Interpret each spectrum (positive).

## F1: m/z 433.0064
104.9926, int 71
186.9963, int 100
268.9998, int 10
Probably not a sample metabolite as such: salt cluster ion, C10H15O10Na6+. (p = 0.87). Elutes at 166 s.

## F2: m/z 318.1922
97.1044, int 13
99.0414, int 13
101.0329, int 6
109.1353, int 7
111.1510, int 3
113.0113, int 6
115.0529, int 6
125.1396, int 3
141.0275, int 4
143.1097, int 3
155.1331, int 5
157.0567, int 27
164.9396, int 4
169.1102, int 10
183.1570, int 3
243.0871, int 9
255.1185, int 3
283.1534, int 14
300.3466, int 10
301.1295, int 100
Composition C15H28NO6+; not identified further. A better scan would help confirm this. Much of the strong signal is not assigned to this ion. Elutes at 117 s.

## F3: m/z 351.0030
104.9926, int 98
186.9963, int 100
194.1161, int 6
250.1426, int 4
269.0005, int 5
Probably not a sample metabolite as such: salt cluster ion, C8H12O8Na5+. (p = 0.97). Elutes at 163 s.

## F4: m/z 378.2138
97.0648, int 100 C6H9O+
99.0442, int 100 C5H7O2+
101.0601, int 58 C5H9O2+
101.0689, int 31
130.1576, int 32
130.8637, int 34
141.0915, int 57 C8H13O2+
142.1000, int 37
180.1239, int 35 C7H18NO4+
250.7782, int 36
Best ion formula, uncertain: C17H32NO8+. A better scan would help confirm this. (p = 0.72). Elutes at 120 s.

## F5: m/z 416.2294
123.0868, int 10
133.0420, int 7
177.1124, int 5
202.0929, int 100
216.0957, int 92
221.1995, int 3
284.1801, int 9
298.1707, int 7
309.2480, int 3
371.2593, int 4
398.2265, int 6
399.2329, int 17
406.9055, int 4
Composition C20H34NO8+; not identified further. A better scan would help confirm this. Much of the strong signal is not assigned to this ion. Elutes at 144 s.

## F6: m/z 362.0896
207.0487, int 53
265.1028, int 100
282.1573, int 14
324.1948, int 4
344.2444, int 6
Best ion formula, uncertain: C12H21NNaO8S+. A better scan would help confirm this. Elutes at 155 s.

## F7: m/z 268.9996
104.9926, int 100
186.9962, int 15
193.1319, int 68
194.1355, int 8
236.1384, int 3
Probably not a sample metabolite as such: salt cluster ion, C6H9O6Na4+. A better scan would help confirm this. (p = 0.91). Elutes at 156 s.

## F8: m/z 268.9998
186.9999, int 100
Probably not a sample metabolite as such: salt cluster ion, C6H9O6Na4+. A better scan would help confirm this. (p = 0.95). Elutes at 166 s.

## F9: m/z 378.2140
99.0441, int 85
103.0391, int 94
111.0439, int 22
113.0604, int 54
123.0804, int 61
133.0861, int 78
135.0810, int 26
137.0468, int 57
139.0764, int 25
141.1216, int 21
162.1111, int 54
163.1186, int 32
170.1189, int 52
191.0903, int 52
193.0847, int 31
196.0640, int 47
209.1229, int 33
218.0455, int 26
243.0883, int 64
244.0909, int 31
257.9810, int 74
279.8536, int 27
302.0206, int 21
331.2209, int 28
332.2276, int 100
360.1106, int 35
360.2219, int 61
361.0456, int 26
Fragments with one fitting formula: 170.1189 C9H16NO2+, 103.0391 C4H7O3+. No formula scored well. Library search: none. Elutes at 135 s.

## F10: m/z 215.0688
97.0051, int 100
101.0599, int 24 C5H9O2+
119.0706, int 39
137.0814, int 9
154.1232, int 4
155.1268, int 3
165.0318, int 7
168.0773, int 7
215.0694, int 15 precursor
Best ion formula, uncertain: C11H12NaO3+. A better scan would help confirm this. (p = 0.73). Elutes at 139 s.

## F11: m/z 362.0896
207.0506, int 56 C7H11O7+
265.0980, int 100
282.1121, int 14
Tentatively topiramate, CC1(C)OC2COC3(COS(N)(=O)=O)OC(C)(C)OC3C2O1 or a related isomer (C12H21NO8S, [M+Na]+). A better scan would help confirm this. (p = 0.70). Elutes at 164 s.
Possible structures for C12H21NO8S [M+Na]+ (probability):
topiramate, CC1(C)OC2COC3(COS(N)(=O)=O)OC(C)(C)OC3C2O1 (0.17)
none of these (0.83)

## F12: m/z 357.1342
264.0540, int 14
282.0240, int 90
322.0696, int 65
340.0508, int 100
Composition C12H25N2O8S+; not identified further. A better scan would help confirm this. Much of the strong signal is not assigned to this ion. Elutes at 161 s.

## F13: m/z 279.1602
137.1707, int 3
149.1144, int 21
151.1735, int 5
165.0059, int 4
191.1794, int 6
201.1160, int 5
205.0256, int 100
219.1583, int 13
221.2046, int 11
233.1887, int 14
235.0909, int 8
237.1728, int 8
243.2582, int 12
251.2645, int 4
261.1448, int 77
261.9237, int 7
Composition C16H23O4+; not identified further. A better scan would help confirm this. Much of the strong signal is not assigned to this ion. Elutes at 123 s.

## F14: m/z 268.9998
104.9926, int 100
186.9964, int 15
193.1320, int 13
Probably not a sample metabolite as such: salt cluster ion, C6H9O6Na4+. A better scan would help confirm this. (p = 0.95). Elutes at 165 s.

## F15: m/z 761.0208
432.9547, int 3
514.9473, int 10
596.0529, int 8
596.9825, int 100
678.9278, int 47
Probably not a sample metabolite as such: salt cluster ion, C18H27O18Na10+. A better scan would help confirm this. (p = 0.84). Elutes at 162 s.

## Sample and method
Instrument: LTQ Velos ETD
Run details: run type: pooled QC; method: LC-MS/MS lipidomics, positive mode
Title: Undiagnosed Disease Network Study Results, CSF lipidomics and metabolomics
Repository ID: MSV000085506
